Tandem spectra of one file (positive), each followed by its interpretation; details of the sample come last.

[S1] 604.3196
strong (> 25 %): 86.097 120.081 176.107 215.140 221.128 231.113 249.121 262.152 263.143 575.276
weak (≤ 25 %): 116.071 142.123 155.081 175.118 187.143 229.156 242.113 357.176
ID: Fragments with one fitting formula: 142.123 C8H16NO+, 120.081 C8H10N+. Often a marker: 120.081 (phenylalanine immonium); isomers are possible. Formula: undetermined. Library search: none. It comes off at 3.5 min.

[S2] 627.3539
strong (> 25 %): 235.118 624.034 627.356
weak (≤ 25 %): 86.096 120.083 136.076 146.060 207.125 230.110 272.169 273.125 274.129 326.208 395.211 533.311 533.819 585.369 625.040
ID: Fragments with one fitting formula: 86.096 C5H12N+. Often a marker: 86.096 (leucine or isoleucine immonium); isomers are possible. Formula: undetermined. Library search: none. It comes off at 3.6 min.

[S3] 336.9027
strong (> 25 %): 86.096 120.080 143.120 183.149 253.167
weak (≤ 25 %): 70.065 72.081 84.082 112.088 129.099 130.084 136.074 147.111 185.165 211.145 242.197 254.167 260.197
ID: Fragments with one fitting formula: 120.080 C8H10N+, 86.096 C5H12N+, 72.081 C4H10N+, 70.065 C4H8N+. Often a marker: 120.080 (phenylalanine immonium), 86.096 (leucine or isoleucine immonium), 70.065 (proline immonium); isomers are possible. Formula: undetermined. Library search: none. It comes off at 3.5 min.

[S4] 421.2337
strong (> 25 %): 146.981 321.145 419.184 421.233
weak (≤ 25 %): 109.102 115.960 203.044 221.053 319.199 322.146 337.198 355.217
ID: [M+Na]+ of C18H39O7P; best candidate, uncertain: Tri(butoxyethyl)phosphate, CCCCOCCOP(=O)(OCCOCCCC)OCCOCCCC. Class: Organic phosphoric acids and derivatives. This scan alone may not settle the call. Confidence 0.54. It comes off at 6.9 min.
Possible structures for C18H39O7P [M+Na]+ (probability): 0.60 Tri(butoxyethyl)phosphate, CCCCOCCOP(=O)(OCCOCCCC)OCCOCCCC; 0.40 not listed

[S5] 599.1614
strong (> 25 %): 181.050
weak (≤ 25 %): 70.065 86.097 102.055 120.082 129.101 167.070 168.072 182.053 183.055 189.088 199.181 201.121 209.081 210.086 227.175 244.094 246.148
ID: Formula: undetermined. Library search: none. It comes off at 3.4 min.

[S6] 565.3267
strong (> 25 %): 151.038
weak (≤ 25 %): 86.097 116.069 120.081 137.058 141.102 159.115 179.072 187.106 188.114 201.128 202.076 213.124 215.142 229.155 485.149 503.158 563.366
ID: Fragments with one fitting formula: 141.102 C7H13N2O+, 120.081 C8H10N+, 86.097 C5H12N+. Formula: undetermined. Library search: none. It comes off at 3.9 min.

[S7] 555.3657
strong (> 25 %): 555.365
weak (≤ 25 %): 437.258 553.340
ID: Ion formula probably C32H52NaO6+. This scan alone may not settle the call. It comes off at 6.1 min.

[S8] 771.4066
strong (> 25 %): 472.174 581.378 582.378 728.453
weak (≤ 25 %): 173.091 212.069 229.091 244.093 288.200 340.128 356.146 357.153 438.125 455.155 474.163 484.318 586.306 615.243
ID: Formula: undetermined. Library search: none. It comes off at 3.6 min.

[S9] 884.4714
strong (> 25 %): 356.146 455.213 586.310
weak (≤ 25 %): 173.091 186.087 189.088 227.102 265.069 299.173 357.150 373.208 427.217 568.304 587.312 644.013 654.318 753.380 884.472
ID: Formula: undetermined. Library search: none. It comes off at 3.7 min.

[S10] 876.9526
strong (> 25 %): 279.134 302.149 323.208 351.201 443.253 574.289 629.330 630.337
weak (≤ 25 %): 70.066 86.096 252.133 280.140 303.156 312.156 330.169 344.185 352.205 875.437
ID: Fragments with one fitting formula: 86.096 C5H12N+. Formula: undetermined. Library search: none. It comes off at 4.1 min.

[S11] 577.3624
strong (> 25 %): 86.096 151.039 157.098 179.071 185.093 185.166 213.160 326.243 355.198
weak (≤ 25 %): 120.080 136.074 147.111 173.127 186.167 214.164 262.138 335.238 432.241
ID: Fragments with one fitting formula: 157.098 C7H13N2O2+, 120.080 C8H10N+, 86.096 C5H12N+. Often a marker: 120.080 (phenylalanine immonium), 86.096 (leucine or isoleucine immonium); isomers are possible. Formula: undetermined. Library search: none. It comes off at 3.9 min.

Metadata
Sample origin: Acinonyx jubatus
Mass spectrometer: maXis
Sample: material: feces; health: healthy; time: DAY 46; method: C18 positive ESI maXis
Project: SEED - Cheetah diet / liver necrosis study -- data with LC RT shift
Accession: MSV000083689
